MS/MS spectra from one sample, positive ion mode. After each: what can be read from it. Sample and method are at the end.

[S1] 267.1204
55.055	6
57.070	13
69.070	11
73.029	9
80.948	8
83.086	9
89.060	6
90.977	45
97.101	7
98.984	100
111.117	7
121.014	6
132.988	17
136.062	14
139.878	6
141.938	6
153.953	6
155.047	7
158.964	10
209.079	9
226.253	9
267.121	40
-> Tentative composition C12H20NaO5+. The call may need more than this one scan. Retention 5.5 min.
Peaks:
55.055 = C4H7+
57.070 = C4H9+
69.070 = C5H9+ (C7H11NaO5 lost)
73.029 = C3H5O2+ (C9H15NaO3 lost)
83.086 = C6H11+ (C6H9NaO5 lost)
89.060 = C4H9O2+ (C8H11NaO3 lost)
97.101 = C7H13+ (C5H7NaO5 lost)
111.117 = C8H15+ (C4H5NaO5 lost)
121.014 = C3H5O5+ (C9H15Na lost)
209.079 = C9H14NaO4+ (C3H6O lost)
267.121 = C12H20NaO5+ precursor

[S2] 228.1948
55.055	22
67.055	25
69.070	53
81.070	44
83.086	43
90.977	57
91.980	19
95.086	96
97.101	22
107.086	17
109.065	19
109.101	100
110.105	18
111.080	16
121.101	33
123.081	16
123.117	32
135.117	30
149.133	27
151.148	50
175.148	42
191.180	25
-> Tentative composition C13H26NO2+. This scan alone may not settle the call. Retention 4.9 min.
Peaks:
55.055 = C4H7+ (C9H19NO2 lost)
67.055 = C5H7+ (C8H19NO2 lost)
69.070 = C5H9+ (C8H17NO2 lost)
81.070 = C6H9+ (C7H17NO2 lost)
83.086 = C6H11+ (C7H15NO2 lost)
95.086 = C7H11+ (C6H15NO2 lost)
97.101 = C7H13+ (C6H13NO2 lost)
107.086 = C8H11+ (C5H15NO2 lost)
109.065 = C7H9O+ (C6H17NO lost)
109.101 = C8H13+ (C5H13NO2 lost)
111.080 = C7H11O+ (C6H15NO lost)
121.101 = C9H13+ (C4H13NO2 lost)
123.081 = C8H11O+ (C5H15NO lost)
123.117 = C9H15+ (C4H11NO2 lost)
135.117 = C10H15+ (C3H11NO2 lost)
149.133 = C11H17+ (C2H9NO2 lost)
151.148 = C11H19+ (C2H7NO2 lost)
175.148 = C13H19+ (2 H2O + NH3 lost)

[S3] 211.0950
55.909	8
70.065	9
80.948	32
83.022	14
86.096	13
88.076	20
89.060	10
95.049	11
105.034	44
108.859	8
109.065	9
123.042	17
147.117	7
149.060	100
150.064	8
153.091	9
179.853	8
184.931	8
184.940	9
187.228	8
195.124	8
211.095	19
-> By mass alone: 109.065 C7H9O+, 95.049 C6H7O+, 89.060 C4H9O2+, 88.076 C4H10NO+, 70.065 C4H8N+. Retention 2.5 min.

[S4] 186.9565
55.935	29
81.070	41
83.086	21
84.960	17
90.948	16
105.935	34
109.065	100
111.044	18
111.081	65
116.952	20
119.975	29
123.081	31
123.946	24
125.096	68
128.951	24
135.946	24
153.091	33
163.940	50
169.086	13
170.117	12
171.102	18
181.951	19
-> Unassigned. Retention 2.3 min.

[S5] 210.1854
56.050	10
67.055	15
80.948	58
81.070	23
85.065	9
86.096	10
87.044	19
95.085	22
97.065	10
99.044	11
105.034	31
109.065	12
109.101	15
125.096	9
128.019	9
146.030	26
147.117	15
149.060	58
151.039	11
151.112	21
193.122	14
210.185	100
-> Composition C13H24NO+; not identified further. This scan alone may not settle the call. Retention 3.9 min.

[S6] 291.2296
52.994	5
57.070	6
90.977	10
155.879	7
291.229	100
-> Composition C17H32NaO2+; not identified further. Another ion of the same compound would help confirm this. Retention 5.7 min.

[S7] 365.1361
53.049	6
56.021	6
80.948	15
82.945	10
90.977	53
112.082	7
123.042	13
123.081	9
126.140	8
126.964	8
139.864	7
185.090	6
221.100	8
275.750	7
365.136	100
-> Tentative composition C20H22NaO5+. Another ion of the same compound would help confirm this. Retention 5.6 min.

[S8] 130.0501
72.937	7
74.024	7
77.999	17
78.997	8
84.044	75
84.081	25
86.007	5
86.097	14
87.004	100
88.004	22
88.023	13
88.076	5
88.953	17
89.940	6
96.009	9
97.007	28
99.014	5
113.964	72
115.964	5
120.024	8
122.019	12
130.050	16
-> C5H8NO3+; most likely C5H7NO3 as [M+H]+. No structure assigned. Some main peaks are unassigned, so the spectrum may be mixed. Retention 3.3 min.

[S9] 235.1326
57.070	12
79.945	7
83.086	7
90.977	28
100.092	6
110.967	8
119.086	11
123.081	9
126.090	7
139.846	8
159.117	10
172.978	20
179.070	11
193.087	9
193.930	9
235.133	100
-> Composition C14H19O3+; not identified further. This scan alone may not settle the call. Retention 4.7 min.

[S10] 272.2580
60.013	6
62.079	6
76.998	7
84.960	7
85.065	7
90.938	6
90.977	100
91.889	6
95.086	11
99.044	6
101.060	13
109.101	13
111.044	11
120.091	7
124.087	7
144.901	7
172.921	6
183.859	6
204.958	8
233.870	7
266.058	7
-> Tentative composition C16H34NO2+. Some main peaks are unassigned, so the spectrum may be mixed. Retention 4.8 min.

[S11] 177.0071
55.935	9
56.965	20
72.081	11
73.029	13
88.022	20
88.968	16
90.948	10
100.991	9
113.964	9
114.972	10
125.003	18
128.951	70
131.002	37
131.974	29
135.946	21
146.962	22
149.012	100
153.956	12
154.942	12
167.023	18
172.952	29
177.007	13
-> Likely calcium adduct ion: CaC4H9O5+. This scan alone may not settle the call. Retention 0.2 min.

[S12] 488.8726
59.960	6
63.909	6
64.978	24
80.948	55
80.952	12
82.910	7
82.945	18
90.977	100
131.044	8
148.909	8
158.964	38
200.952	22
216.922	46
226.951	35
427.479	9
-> Likely inorganic or metal-containing ion. Retention 6.1 min.

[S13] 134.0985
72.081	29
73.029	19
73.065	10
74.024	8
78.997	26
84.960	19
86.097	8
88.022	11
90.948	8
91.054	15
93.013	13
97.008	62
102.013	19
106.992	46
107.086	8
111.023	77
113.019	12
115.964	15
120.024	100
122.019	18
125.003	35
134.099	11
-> By mass alone: 107.086 C8H11+, 86.097 C5H12N+, 72.081 C4H10N+. Retention 0.3 min.

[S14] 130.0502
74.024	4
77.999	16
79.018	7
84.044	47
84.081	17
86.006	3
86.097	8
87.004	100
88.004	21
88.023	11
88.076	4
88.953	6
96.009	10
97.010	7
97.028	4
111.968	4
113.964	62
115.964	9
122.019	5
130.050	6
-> Composition C5H8NO3+; not identified further. This scan alone may not settle the call. Some main peaks are unassigned, so the spectrum may be mixed. Retention 4.7 min.

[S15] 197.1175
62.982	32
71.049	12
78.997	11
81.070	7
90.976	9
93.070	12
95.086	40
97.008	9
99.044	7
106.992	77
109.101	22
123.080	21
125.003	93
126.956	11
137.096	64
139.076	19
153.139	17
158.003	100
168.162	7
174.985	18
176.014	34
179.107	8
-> Composition C11H17O3+; not identified further. This scan alone may not settle the call. Some main peaks are unassigned, so the spectrum may be mixed. Retention 3.1 min.

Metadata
Run details: blank injection
